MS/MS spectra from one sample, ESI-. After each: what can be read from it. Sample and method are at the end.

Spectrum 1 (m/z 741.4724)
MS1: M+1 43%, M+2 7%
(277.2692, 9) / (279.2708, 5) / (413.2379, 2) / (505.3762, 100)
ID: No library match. Candidate ion formulas, none certain: C40H70O10P-, score 0.61. If right, neutral C40H71O10P, [M-H]-. Elutes at 5796 s. CE 35.

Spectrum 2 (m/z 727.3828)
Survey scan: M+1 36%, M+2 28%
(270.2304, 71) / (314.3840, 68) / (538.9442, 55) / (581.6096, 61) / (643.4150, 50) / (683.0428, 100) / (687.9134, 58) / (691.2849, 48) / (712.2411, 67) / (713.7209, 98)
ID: Ion formula probably C38H60ClO11-. Another ion of the same compound would help confirm this. Much of the strong signal is not assigned to this ion. Elutes at 5764 s. CE 35.

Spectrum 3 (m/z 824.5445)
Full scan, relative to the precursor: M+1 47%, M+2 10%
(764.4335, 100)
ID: Ion formula probably C45H79NO10P-. A better scan would help confirm this. Much of the strong signal is not assigned to this ion. Elutes at 5377 s. CE 35.

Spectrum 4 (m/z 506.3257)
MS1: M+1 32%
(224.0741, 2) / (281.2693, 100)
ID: Ion formula probably C25H49NO7P-. Another ion of the same compound would help confirm this. Elutes at 5381 s. CE 35.

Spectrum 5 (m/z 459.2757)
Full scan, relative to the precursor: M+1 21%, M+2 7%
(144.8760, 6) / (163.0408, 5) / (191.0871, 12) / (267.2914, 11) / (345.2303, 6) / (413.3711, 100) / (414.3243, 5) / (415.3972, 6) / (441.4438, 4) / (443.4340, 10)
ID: Ion formula probably C27H39O6-. A better scan would help confirm this. Much of the strong signal is not assigned to this ion. Elutes at 5812 s. CE 35.

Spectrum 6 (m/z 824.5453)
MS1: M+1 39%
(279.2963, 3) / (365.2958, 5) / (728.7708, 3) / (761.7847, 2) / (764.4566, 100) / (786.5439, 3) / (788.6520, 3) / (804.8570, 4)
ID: Ion formula probably C45H79NO10P-. Elutes at 5796 s. CE 35.

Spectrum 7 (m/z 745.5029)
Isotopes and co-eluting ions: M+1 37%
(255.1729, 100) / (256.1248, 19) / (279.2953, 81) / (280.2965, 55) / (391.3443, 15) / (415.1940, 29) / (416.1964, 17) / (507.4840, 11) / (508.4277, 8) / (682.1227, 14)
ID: Ion formula probably C40H74O10P-. A better scan would help confirm this. Elutes at 5369 s. CE 35.

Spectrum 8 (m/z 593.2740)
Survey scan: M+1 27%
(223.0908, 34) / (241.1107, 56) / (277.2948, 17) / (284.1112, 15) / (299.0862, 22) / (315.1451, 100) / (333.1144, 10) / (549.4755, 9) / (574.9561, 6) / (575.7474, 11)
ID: Tentatively the lipid LPI 18:3 (C27H47O12P, [M-H]-). A better scan would help confirm this. Estimated probability 0.69. Elutes at 5381 s. CE 35.
Assigned peaks: 315.1451 C15H23O7-

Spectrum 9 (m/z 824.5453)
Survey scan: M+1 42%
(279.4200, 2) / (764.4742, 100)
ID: Ion formula probably C45H79NO10P-. A better scan would help confirm this. Much of the strong signal is not assigned to this ion. Elutes at 5515 s. CE 35.

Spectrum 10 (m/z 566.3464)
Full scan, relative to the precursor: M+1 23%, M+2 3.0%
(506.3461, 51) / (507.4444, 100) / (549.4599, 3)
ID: Composition C27H53NO9P-; not identified further. A better scan would help confirm this. Much of the strong signal is not assigned to this ion. Elutes at 5371 s. CE 35.

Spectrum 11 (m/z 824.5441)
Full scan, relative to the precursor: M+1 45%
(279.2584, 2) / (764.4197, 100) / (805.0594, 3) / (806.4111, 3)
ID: Ion formula probably C45H79NO10P-. Much of the strong signal is not assigned to this ion. Elutes at 5691 s. CE 35.

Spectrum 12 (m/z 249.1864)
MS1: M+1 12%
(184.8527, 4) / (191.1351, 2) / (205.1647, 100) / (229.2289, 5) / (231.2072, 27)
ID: Ion formula probably C16H25O2-. Much of the strong signal is not assigned to this ion. Elutes at 5695 s. CE 35.

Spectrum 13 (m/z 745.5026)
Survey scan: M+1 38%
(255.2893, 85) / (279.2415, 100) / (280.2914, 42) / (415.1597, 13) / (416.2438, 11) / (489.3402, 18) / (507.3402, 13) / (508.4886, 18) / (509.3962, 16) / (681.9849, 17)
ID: Ion formula probably C40H74O10P-. A better scan would help confirm this. Much of the strong signal is not assigned to this ion. Elutes at 5610 s. CE 35.

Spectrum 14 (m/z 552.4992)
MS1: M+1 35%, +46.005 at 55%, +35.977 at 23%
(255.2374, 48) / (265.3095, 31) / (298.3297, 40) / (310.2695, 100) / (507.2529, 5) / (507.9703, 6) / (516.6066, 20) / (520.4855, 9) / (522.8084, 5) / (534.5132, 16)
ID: Ion formula probably C34H66NO4-. Much of the strong signal is not assigned to this ion. Elutes at 5458 s. CE 35.

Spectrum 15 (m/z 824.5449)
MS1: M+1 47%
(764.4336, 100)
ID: Ion formula probably C45H79NO10P-. Much of the strong signal is not assigned to this ion. Elutes at 5411 s. CE 35.

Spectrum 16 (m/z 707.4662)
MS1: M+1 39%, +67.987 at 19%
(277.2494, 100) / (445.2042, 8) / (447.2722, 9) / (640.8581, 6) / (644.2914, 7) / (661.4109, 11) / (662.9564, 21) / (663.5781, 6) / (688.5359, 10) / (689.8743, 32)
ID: Ion formula probably C40H68O8P-. A better scan would help confirm this. Much of the strong signal is not assigned to this ion. Elutes at 5658 s. CE 35.

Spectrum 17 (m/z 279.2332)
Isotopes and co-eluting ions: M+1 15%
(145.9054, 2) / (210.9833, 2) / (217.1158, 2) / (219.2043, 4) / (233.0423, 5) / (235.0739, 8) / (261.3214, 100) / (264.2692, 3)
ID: Ion formula probably C18H31O2-. Much of the strong signal is not assigned to this ion. Elutes at 5501 s. CE 35.

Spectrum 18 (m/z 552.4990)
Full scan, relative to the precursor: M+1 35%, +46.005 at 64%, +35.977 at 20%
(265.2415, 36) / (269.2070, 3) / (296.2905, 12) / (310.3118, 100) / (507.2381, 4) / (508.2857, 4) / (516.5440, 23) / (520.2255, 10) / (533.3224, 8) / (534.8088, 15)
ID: Ion formula probably C34H66NO4-. Estimated probability 0.59. Elutes at 5428 s. CE 35.
Assigned peaks: 310.3118 C20H40NO-

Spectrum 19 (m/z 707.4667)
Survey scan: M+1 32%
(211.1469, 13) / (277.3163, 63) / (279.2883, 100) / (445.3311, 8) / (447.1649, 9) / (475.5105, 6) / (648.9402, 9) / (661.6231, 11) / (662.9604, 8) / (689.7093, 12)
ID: Ion formula probably C40H68O8P-. A better scan would help confirm this. Much of the strong signal is not assigned to this ion. Elutes at 5593 s. CE 35.

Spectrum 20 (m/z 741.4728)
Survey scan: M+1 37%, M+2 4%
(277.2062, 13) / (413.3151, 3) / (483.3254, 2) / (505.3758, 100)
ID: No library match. Candidate ion formulas, none certain: C39H71N2O7P2-, score 0.19. Elutes at 5724 s. CE 35.

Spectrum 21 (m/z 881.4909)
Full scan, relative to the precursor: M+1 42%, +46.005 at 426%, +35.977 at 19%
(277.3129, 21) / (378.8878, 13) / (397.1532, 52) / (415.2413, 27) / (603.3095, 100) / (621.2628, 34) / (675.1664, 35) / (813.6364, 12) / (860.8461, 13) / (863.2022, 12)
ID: Ion formula probably C46H73O16-. Another ion of the same compound would help confirm this. Much of the strong signal is not assigned to this ion. Elutes at 5563 s. CE 35.

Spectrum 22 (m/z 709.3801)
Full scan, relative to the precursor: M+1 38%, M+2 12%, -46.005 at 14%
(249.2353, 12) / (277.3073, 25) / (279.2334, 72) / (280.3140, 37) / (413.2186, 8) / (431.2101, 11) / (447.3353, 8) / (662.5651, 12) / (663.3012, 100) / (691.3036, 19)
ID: Ion formula probably C37H57O13-. Much of the strong signal is not assigned to this ion. Elutes at 5518 s. CE 35.

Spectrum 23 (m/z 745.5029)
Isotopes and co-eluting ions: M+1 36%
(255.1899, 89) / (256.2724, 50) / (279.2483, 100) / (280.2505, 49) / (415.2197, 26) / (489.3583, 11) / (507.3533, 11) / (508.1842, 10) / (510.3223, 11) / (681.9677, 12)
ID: Ion formula probably C40H74O10P-. A better scan would help confirm this. Elutes at 5406 s. CE 35.

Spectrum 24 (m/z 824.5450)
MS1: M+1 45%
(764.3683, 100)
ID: Ion formula probably C45H79NO10P-. A better scan would help confirm this. Much of the strong signal is not assigned to this ion. Elutes at 5449 s. CE 35.

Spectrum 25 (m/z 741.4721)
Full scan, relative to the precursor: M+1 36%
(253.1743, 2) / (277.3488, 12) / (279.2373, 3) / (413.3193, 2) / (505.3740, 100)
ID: Ion formula probably C40H70O10P-. Elutes at 5616 s. CE 35.

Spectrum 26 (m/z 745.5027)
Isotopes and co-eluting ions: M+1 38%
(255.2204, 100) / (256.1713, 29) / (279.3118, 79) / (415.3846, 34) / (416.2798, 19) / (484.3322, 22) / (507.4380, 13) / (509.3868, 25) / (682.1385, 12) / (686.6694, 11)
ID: Composition C40H74O10P-; not identified further. A better scan would help confirm this. Much of the strong signal is not assigned to this ion. Elutes at 5545 s. CE 35.

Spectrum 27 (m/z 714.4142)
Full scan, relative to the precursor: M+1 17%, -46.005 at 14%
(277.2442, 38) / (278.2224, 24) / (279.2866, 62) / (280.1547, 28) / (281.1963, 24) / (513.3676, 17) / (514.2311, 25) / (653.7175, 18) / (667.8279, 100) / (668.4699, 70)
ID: Ion formula probably C37H61O13-. What was isolated is the M+1 isotope of that ion. Elutes at 5765 s. CE 35.

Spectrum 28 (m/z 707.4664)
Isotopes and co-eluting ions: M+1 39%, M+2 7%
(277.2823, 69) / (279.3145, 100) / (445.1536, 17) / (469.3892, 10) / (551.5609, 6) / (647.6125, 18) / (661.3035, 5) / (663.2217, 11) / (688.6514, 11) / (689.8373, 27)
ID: Ion formula probably C40H68O8P-. A better scan would help confirm this. Much of the strong signal is not assigned to this ion. Elutes at 5790 s. CE 35.

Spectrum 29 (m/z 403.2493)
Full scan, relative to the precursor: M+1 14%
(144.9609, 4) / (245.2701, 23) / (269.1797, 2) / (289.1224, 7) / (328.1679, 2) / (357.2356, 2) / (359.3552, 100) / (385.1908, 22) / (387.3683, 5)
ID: Ion formula probably C24H35O5-. A better scan would help confirm this. Much of the strong signal is not assigned to this ion. Elutes at 5716 s. CE 35.

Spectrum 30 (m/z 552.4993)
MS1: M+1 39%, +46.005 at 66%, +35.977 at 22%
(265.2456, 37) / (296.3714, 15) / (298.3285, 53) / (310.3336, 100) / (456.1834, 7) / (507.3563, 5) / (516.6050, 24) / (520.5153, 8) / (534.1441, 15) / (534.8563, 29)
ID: Ion formula probably C34H66NO4-. A better scan would help confirm this. Much of the strong signal is not assigned to this ion. Elutes at 5390 s. CE 35.

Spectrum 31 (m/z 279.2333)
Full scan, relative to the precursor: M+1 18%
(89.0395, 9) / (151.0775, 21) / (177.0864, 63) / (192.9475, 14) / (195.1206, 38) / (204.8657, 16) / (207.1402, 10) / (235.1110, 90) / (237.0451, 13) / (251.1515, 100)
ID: Ion formula probably C18H31O2-. Much of the strong signal is not assigned to this ion. Elutes at 5685 s. CE 35.

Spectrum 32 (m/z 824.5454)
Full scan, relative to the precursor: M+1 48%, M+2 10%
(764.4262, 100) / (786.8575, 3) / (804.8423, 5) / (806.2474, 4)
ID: Ion formula probably C45H79NO10P-. A better scan would help confirm this. Much of the strong signal is not assigned to this ion. Elutes at 5760 s. CE 35.

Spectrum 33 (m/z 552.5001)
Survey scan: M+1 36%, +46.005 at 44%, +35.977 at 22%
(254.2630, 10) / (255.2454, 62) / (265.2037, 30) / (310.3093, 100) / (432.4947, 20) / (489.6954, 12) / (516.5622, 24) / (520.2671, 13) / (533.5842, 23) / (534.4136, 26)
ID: Ion formula probably C34H66NO4-. Elutes at 5564 s. CE 35.

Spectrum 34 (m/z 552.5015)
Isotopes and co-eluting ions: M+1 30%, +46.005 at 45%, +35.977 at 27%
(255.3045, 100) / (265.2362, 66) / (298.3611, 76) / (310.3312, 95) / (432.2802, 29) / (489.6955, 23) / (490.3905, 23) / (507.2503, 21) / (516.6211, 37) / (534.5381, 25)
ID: Ion formula probably C34H66NO4-. A better scan would help confirm this. Much of the strong signal is not assigned to this ion. Elutes at 5596 s. CE 35.

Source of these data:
Listed for the study as a whole: Petroselinum crispum, blank sample
MS platform: LTQ-FT (Thermo Fisher Scientific)
Run details: cultivar: Paramount; organism: Petroselinum crispum; tissue: shoot; treatment: greenhouse grown, 34S labeled
Data set: LC-MS analysis of parsley
Accession: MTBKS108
